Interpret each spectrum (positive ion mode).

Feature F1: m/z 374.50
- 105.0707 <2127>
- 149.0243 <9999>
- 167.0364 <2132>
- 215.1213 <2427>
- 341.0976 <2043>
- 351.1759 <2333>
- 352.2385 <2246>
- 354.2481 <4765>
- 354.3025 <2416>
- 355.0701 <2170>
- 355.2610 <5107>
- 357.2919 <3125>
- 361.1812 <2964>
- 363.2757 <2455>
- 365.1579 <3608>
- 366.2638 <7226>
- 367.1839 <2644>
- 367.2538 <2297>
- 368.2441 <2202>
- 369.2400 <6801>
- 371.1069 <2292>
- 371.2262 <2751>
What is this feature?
Likely siloxane background ion. This scan alone may not settle the call. Estimated probability 0.93. Retention time: 14.0 min.

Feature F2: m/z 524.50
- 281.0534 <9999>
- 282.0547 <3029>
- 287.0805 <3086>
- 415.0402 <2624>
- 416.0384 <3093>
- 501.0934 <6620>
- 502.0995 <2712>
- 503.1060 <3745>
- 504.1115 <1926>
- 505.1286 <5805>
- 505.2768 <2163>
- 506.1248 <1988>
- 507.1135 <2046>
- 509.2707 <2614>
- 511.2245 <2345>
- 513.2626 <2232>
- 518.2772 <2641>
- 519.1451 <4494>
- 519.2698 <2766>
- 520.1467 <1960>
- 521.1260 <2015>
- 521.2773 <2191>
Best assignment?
Likely siloxane background ion. This scan alone may not settle the call. Estimated probability 0.93. Retention time: 14.1 min.

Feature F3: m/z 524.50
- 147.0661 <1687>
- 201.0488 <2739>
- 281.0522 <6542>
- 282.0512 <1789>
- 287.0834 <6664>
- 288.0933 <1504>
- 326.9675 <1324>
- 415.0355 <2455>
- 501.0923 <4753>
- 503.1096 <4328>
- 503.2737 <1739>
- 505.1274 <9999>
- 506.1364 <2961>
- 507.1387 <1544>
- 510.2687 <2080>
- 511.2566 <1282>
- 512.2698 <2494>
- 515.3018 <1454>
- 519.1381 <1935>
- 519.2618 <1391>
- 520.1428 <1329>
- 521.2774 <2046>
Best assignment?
Likely siloxane background ion. This scan alone may not settle the call. Estimated probability 0.93. Retention time: 14.1 min.

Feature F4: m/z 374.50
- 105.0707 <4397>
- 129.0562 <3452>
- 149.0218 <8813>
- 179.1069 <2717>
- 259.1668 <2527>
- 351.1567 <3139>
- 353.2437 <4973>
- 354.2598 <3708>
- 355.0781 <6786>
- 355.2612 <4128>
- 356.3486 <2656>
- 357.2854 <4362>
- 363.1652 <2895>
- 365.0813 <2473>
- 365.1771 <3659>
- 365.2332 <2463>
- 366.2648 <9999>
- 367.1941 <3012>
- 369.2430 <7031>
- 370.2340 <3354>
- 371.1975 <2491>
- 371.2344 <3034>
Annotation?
Likely siloxane background ion. This scan alone may not settle the call. Estimated probability 0.93. Retention time: 14.0 min.

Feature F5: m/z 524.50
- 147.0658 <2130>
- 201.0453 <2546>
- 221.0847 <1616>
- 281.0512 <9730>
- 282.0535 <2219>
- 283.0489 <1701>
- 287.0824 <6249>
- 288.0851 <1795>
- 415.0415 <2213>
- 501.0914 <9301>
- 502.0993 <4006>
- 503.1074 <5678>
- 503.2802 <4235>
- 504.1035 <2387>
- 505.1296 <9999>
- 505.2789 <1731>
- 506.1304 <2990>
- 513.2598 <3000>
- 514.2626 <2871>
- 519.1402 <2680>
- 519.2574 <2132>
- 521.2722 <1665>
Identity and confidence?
Likely siloxane background ion. This scan alone may not settle the call. Estimated probability 0.93. Retention time: 14.1 min.

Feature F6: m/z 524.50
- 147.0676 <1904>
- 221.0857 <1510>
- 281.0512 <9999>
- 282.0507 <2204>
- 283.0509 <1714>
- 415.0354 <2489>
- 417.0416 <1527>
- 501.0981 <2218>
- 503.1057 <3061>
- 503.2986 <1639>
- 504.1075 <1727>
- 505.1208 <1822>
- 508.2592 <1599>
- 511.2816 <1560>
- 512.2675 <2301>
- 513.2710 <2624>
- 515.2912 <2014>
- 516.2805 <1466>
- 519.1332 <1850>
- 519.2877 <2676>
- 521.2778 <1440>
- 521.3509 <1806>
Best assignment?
Likely siloxane background ion. This scan alone may not settle the call. Estimated probability 0.93. Retention time: 14.1 min.

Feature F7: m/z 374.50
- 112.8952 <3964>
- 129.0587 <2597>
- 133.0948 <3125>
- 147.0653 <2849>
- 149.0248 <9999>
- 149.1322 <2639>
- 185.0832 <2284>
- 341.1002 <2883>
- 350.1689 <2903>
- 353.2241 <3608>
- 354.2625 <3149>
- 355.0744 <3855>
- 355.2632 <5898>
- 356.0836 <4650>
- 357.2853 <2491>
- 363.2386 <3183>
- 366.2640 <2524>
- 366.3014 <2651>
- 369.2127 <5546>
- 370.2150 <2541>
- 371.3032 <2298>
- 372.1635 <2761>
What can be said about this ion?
Likely siloxane background ion. This scan alone may not settle the call. Estimated probability 0.93. Retention time: 14.1 min.

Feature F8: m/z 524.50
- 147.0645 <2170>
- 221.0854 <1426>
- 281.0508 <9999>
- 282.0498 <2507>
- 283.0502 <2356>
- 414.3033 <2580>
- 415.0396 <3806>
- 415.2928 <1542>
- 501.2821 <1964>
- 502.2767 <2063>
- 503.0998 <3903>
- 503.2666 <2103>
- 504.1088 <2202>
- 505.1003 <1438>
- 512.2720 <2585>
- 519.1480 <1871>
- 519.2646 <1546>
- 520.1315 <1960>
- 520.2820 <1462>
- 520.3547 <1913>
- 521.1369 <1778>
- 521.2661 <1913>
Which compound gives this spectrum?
Likely siloxane background ion. This scan alone may not settle the call. Estimated probability 0.93. Retention time: 14.0 min.

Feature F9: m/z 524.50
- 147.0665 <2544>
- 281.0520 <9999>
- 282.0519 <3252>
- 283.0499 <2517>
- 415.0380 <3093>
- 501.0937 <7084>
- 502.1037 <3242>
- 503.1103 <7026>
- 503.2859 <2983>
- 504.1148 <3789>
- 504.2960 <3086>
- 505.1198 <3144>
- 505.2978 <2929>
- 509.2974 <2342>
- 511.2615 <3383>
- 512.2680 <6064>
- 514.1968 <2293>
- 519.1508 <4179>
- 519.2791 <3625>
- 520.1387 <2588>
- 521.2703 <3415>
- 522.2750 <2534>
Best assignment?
Likely siloxane background ion. This scan alone may not settle the call. Estimated probability 0.93. Retention time: 14.1 min.

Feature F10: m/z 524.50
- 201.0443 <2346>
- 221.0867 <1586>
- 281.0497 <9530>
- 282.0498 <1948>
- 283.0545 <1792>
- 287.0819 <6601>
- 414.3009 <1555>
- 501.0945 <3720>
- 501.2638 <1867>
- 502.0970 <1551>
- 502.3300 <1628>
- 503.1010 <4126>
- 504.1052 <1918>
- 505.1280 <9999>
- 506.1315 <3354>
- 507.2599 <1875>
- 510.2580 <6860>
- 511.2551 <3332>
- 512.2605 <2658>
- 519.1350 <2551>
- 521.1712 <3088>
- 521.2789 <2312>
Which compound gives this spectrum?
Likely siloxane background ion. This scan alone may not settle the call. Estimated probability 0.93. Retention time: 14.2 min.

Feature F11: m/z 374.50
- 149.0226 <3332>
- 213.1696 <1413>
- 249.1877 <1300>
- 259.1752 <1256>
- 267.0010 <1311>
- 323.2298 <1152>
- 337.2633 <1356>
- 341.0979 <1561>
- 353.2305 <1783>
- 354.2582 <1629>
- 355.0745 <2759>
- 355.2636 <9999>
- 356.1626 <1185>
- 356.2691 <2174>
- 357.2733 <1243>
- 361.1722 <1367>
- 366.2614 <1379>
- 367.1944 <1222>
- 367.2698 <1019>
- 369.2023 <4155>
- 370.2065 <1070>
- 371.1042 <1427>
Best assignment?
Likely siloxane background ion. This scan alone may not settle the call. Estimated probability 0.93. Retention time: 14.1 min.

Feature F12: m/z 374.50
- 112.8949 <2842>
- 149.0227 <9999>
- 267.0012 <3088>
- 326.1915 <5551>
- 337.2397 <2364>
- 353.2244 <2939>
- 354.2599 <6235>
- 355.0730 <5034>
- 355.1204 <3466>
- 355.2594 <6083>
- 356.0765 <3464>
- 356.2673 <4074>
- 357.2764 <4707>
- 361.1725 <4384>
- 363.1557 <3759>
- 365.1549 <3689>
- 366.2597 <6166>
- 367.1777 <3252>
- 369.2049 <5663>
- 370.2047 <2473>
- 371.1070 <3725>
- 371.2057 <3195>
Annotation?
Likely siloxane background ion. This scan alone may not settle the call. Estimated probability 0.93. Retention time: 14.1 min.

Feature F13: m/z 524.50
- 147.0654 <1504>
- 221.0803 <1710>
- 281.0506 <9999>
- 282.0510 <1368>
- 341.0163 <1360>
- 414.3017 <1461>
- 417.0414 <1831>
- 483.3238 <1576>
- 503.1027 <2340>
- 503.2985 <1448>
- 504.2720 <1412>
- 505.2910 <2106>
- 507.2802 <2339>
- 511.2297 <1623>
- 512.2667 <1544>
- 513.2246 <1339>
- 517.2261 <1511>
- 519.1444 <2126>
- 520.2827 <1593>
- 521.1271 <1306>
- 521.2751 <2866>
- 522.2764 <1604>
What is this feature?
Likely siloxane background ion. This scan alone may not settle the call. Estimated probability 0.93. Retention time: 14.0 min.

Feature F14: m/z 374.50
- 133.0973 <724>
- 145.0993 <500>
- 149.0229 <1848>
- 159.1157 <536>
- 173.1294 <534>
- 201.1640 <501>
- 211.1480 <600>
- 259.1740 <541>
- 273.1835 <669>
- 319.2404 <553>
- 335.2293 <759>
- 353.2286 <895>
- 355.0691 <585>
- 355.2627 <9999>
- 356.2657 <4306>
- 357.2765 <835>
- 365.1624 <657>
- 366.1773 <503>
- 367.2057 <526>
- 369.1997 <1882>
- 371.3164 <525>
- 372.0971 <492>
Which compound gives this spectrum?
Likely siloxane background ion. This scan alone may not settle the call. Estimated probability 0.93. Retention time: 14.1 min.

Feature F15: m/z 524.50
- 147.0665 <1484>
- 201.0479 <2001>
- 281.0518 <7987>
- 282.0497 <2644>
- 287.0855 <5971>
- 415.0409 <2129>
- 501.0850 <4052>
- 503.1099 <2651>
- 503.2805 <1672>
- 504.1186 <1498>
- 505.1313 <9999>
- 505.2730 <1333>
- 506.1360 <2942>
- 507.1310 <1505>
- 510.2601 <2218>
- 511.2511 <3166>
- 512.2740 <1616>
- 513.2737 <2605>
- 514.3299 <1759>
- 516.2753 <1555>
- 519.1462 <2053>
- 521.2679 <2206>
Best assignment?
Likely siloxane background ion. This scan alone may not settle the call. Estimated probability 0.93. Retention time: 14.1 min.

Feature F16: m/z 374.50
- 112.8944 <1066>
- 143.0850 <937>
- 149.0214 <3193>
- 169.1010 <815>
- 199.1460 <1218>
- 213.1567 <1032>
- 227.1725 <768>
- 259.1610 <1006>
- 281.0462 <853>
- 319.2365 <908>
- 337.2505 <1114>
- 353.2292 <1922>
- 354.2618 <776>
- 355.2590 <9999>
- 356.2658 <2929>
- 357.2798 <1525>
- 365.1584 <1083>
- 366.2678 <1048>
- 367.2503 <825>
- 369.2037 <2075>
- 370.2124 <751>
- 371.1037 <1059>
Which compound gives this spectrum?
Likely siloxane background ion. This scan alone may not settle the call. Estimated probability 0.93. Retention time: 14.1 min.

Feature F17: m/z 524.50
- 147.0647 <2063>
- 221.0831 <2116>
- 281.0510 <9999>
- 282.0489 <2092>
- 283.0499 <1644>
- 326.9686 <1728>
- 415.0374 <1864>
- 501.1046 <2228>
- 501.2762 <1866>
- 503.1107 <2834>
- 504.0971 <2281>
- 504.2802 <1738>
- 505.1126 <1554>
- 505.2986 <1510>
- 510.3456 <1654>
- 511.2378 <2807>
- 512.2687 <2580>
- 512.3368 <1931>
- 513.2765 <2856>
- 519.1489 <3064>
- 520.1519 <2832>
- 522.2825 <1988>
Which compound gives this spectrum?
Likely siloxane background ion. This scan alone may not settle the call. Estimated probability 0.93. Retention time: 14.0 min.

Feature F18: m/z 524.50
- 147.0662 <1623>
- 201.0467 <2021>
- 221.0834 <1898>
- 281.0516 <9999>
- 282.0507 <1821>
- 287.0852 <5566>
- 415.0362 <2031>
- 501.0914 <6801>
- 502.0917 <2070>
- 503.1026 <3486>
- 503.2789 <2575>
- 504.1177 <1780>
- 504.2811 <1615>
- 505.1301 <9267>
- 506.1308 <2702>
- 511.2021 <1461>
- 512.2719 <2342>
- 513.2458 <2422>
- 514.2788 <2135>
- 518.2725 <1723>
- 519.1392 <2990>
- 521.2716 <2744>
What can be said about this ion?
Likely siloxane background ion. This scan alone may not settle the call. Estimated probability 0.93. Retention time: 14.1 min.

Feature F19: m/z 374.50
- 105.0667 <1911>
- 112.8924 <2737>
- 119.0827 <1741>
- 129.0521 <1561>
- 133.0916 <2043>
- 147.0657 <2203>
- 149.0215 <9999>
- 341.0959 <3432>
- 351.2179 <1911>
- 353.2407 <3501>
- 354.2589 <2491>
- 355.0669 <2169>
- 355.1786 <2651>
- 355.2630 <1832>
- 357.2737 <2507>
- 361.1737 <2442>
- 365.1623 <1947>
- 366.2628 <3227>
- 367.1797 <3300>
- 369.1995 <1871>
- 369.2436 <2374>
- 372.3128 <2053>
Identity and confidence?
Likely siloxane background ion. This scan alone may not settle the call. Estimated probability 0.93. Retention time: 14.1 min.

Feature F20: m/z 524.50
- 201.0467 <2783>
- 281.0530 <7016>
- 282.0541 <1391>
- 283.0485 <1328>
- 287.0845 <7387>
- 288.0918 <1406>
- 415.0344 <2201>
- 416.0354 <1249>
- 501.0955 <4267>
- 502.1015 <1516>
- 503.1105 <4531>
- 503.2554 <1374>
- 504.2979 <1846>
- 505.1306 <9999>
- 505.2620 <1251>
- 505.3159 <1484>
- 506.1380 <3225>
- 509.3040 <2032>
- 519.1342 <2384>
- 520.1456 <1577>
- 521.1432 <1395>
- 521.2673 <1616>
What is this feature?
Likely siloxane background ion. This scan alone may not settle the call. Estimated probability 0.93. Retention time: 14.1 min.

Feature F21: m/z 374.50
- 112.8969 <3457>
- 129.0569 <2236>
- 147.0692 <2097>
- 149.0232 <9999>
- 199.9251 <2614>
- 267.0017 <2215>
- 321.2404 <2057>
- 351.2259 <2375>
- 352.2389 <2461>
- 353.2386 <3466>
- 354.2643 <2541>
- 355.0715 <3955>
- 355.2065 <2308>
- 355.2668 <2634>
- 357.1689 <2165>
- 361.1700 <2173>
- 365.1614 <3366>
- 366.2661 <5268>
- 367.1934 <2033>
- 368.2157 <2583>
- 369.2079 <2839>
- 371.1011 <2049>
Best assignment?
Likely siloxane background ion. This scan alone may not settle the call. Estimated probability 0.93. Retention time: 14.1 min.

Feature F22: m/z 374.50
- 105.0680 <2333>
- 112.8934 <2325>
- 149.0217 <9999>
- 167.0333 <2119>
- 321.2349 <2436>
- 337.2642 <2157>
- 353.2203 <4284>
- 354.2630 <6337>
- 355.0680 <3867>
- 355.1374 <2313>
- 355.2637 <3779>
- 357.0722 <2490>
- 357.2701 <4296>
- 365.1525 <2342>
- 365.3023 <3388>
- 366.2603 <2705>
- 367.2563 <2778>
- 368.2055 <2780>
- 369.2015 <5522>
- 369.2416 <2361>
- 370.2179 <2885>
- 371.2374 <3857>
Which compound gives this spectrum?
Likely siloxane background ion. This scan alone may not settle the call. Estimated probability 0.93. Retention time: 14.1 min.

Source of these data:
Sample origin: Homo sapiens
Instrument: TripleTOF 5600+
Study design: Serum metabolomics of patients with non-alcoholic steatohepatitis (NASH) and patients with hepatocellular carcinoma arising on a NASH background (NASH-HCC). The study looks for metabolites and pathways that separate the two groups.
Sample: material: serum; method: SWATH positive mode; clinical group: NASH without carcinoma
Title: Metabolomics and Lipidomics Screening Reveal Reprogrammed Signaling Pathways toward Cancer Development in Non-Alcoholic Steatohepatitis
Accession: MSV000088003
